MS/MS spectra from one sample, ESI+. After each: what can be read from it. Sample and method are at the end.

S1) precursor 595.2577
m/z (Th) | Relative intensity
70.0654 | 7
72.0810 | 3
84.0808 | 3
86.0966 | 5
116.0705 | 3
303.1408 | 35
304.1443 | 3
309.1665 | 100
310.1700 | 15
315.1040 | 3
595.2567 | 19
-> Low-mass fragments fit 86.0966 C5H12N+, 70.0654 C4H8N+. RT = 1.9 min

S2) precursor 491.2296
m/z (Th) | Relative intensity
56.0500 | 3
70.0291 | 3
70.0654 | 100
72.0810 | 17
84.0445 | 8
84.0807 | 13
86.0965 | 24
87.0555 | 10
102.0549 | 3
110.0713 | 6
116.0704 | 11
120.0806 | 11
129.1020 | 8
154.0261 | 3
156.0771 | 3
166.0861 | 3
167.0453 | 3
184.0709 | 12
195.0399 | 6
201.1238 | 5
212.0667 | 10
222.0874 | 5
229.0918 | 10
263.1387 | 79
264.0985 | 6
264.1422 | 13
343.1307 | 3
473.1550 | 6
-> Low-mass fragments fit 120.0806 C8H10N+, 116.0704 C5H10NO2+, 87.0555 C3H7N2O+, 86.0965 C5H12N+, 84.0807 C5H10N+, 84.0445 C4H6NO+, 72.0810 C4H10N+, 70.0654 C4H8N+. RT = 1.9 min

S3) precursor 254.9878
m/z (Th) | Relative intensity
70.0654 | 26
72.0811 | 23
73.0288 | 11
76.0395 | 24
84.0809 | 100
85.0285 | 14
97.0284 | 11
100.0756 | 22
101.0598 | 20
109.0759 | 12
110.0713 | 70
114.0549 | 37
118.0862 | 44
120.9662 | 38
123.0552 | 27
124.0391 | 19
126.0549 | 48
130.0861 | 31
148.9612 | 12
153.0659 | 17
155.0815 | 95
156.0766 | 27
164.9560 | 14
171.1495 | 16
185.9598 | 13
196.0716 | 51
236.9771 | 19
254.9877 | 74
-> Neutral losses: H2O to 236.9771. RT = 0.3 min

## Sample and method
Organism or sample type: Mus musculus
Acquired on: Q Exactive
Preparation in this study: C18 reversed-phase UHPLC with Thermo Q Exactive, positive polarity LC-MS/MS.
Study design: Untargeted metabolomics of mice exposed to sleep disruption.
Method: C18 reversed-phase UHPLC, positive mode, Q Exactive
Treatment: sleep disruption (group not specified)
Strain: C57BL/6N
Title: ONR MouseStudy
